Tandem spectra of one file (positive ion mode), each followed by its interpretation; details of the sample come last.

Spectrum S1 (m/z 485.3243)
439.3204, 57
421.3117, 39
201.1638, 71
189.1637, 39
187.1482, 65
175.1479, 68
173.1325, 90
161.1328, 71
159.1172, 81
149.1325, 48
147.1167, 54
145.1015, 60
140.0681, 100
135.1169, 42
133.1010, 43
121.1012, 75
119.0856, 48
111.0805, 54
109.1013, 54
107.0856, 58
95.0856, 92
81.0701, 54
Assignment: Composition C30H45O5+; not identified further. Class: Prenol lipids. Eluted at 4.4 min.
Peaks: 81.0701 C6H9+; 95.0856 C7H11+; 107.0856 C8H11+; 109.1013 C8H13+; 111.0805 C7H11O+; 119.0856 C9H11+; 121.1012 C9H13+; 133.1010 C10H13+; 135.1169 C10H15+; 145.1015 C11H13+; 147.1167 C11H15+; 149.1325 C11H17+; 159.1172 C12H15+; 161.1328 C12H17+; 173.1325 C13H17+; 175.1479 C13H19+; 187.1482 C14H19+; 189.1637 C14H21+; 201.1638 C15H21+; 421.3117 C29H41O2+ loss of CH2O2 + H2O; 439.3204 C29H43O3+ loss of CH2O2

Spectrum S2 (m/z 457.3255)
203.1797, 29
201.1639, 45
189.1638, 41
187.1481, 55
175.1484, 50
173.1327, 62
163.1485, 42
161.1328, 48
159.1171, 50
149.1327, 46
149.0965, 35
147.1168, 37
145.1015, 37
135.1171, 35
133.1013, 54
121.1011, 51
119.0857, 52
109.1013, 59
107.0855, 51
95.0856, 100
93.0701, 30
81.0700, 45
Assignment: Ranked ion formulas (unconfirmed): C30H43F2O+ (score 0.66, explains 100%); C24H45N2O6+ (score 0.25, explains 100%); C28H45N2OS+ (score 0.08, explains 100%). Assuming C30H43F2O+: main product ions: 189.1638 C14H21+, 187.1481 C14H19+, 149.1327 C11H17+, 149.0965 C10H13O+, 147.1168 C11H15+, 133.1013 C10H13+, 121.1011 C9H13+, 119.0857 C9H11+, 109.1013 C8H13+, 107.0855 C8H11+, 95.0856 C7H11+, 81.0700 C6H9+. Eluted at 4.4 min.

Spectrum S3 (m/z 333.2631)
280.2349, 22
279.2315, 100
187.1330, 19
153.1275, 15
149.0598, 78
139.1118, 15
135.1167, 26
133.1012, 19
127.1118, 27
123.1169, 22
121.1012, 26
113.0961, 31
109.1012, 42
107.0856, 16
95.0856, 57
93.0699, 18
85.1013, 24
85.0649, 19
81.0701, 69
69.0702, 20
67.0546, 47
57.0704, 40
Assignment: [M+H]+ of C18H36O5; a weak lead is 9,10,11-trihydroxyoctadecanoic acid, CCCCCCCC(O)C(O)C(O)CCCCCCCC(=O)O or something close to it. Class: Fatty Acyls. Eluted at 4.4 min.
Peaks: 57.0704 C4H9+; 67.0546 C5H7+; 69.0702 C5H9+; 81.0701 C6H9+; 85.0649 C5H9O+; 85.1013 C6H13+; 93.0699 C7H9+; 95.0856 C7H11+; 107.0856 C8H11+; 109.1012 C8H13+; 113.0961 C7H13O+; 121.1012 C9H13+; 123.1169 C9H15+; 127.1118 C8H15O+; 133.1012 C10H13+; 135.1167 C10H15+ loss of C8H22O5; 139.1118 C9H15O+ loss of C9H22O4; 153.1275 C10H17O+ loss of C8H20O4; 187.1330 C10H19O3+ loss of C8H18O2; 279.2315 C18H31O2+ loss of 3 H2O
Ranked candidates for C18H36O5 [M+H]+: 9,10,11-trihydroxyoctadecanoic acid, CCCCCCCC(O)C(O)C(O)CCCCCCCC(=O)O 0.08; Isophloionolic acid, O=C(O)CCCCCCCC(O)C(O)CCCCCCCCO 0.05; 9,10,12-trihydroxyoctadecanoic acid, CCCCCCC(O)CC(O)C(O)CCCCCCCC(=O)O 0.03; not listed 0.84

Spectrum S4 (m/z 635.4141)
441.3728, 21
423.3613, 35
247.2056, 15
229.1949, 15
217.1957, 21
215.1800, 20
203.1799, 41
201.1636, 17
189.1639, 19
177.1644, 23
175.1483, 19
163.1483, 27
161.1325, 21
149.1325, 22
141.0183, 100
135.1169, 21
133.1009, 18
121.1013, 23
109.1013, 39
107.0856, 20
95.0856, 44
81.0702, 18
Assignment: Likely formula C36H58O9 ([M+H]+, ion C36H59O9+). Eluted at 4.5 min.
Peaks: 81.0702 C6H9+; 95.0856 C7H11+; 107.0856 C8H11+; 109.1013 C8H13+; 121.1013 C9H13+; 133.1009 C10H13+; 135.1169 C10H15+; 141.0183 C6H5O4+; 149.1325 C11H17+; 161.1325 C12H17+; 163.1483 C12H19+; 175.1483 C13H19+; 177.1644 C13H21+; 189.1639 C14H21+; 201.1636 C15H21+; 203.1799 C15H23+; 215.1800 C16H23+; 217.1957 C16H25+; 229.1949 C17H25+; 247.2056 C17H27O+; 423.3613 C30H47O+; 441.3728 C30H49O2+ loss of C6H10O7
Ranked candidates for C36H58O9 [M+H]+: soyasapogenol B 3-O-beta-glucuronide, CC1(C)CC(O)C2(C)CCC3(C)C(=CCC4C5(C)CCC(OC6OC(C(=O)O)C(O)C(O)C6O)C(C)(CO)C5CCC43C)C2C1 0.17; not listed 0.83

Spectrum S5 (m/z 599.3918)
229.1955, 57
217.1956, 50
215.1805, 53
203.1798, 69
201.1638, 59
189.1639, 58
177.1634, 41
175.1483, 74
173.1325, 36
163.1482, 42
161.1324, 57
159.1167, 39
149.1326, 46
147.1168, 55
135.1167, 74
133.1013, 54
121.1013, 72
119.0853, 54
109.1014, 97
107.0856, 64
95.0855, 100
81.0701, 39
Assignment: [M+H-2H2O]+ of C36H58O9; a weak lead is soyasapogenol B 3-O-beta-glucuronide, CC1(C)CC(O)C2(C)CCC3(C)C(=CCC4C5(C)CCC(OC6OC(C(=O)O)C(O)C(O)C6O)C(C)(CO)C5CCC43C)C2C1 or something close to it. Eluted at 4.5 min.
Peaks: 81.0701 C6H9+; 95.0855 C7H11+; 107.0856 C8H11+; 109.1014 C8H13+; 119.0853 C9H11+; 121.1013 C9H13+; 133.1013 C10H13+; 135.1167 C10H15+; 147.1168 C11H15+; 149.1326 C11H17+; 159.1167 C12H15+; 161.1324 C12H17+; 163.1482 C12H19+; 173.1325 C13H17+; 175.1483 C13H19+; 177.1634 C13H21+; 189.1639 C14H21+; 201.1638 C15H21+; 203.1798 C15H23+; 215.1805 C16H23+; 217.1956 C16H25+; 229.1955 C17H25+
Ranked candidates for C36H58O9 [M+H-2H2O]+: soyasapogenol B 3-O-beta-glucuronide, CC1(C)CC(O)C2(C)CCC3(C)C(=CCC4C5(C)CCC(OC6OC(C(=O)O)C(O)C(O)C6O)C(C)(CO)C5CCC43C)C2C1 0.24; not listed 0.76

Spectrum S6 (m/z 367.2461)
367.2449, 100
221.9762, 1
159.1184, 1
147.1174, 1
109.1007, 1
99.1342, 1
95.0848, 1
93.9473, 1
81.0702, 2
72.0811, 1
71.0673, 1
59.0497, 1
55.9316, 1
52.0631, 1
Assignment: Ion formula probably C19H36NaO5+. This ion alone may not settle the call. Eluted at 4.5 min.

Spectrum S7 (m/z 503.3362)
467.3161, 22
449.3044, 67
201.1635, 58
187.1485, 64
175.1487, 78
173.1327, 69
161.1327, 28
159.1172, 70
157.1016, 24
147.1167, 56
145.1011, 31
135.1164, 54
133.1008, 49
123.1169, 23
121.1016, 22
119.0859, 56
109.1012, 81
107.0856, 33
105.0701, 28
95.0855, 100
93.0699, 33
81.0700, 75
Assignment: Mass differences fit 2 H2O to 467.3161, 3 H2O to 449.3044. Small ions: 173.1327 C13H17+, 161.1327 C12H17+, 159.1172 C12H15+, 157.1016 C12H13+, 147.1167 C11H15+, 145.1011 C11H13+, 135.1164 C10H15+, 133.1008 C10H13+, 123.1169 C9H15+, 121.1016 C9H13+, 119.0859 C9H11+, 109.1012 C8H13+, 107.0856 C8H11+, 105.0701 C8H9+, 95.0855 C7H11+, 93.0699 C7H9+, 81.0700 C6H9+. Eluted at 4.5 min.

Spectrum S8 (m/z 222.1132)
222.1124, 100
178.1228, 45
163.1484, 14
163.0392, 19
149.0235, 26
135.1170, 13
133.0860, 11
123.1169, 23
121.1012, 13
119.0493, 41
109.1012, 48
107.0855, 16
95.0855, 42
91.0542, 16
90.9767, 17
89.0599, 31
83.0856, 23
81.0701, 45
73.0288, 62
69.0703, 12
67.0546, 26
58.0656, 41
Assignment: Ion formula probably C12H16NO3+. Eluted at 4.5 min.
Peaks: 58.0656 C3H8N+ loss of C9H8O3; 67.0546 C5H7+ loss of C7H9NO3; 69.0703 C5H9+ loss of C7H7NO3; 73.0288 C3H5O2+ loss of C9H11NO; 81.0701 C6H9+ loss of C6H7NO3; 83.0856 C6H11+ loss of C6H5NO3; 91.0542 C7H7+ loss of C5H9NO3; 95.0855 C7H11+ loss of C5H5NO3; 107.0855 C8H11+ loss of C4H5NO3; 109.1012 C8H13+ loss of C4H3NO3; 119.0493 C8H7O+ loss of C4H9NO2; 121.1012 C9H13+ loss of C3H3NO3; 123.1169 C9H15+ loss of C3HNO3; 135.1170 C10H15+ loss of C2HNO3; 149.0235 C8H5O3+ loss of C4H11N; 163.0392 C9H7O3+ loss of C3H9N; 178.1228 C11H16NO+ loss of CO2; 222.1124 precursor

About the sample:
Organism or sample type: Mus musculus
MS platform: QExactive
Sample: material: feces; time: 1 week; strain: DBA/2J
Data set: Mouse Paroxetine administration
Keywords: fecal metabolome, paroxetine, mouse
Accession: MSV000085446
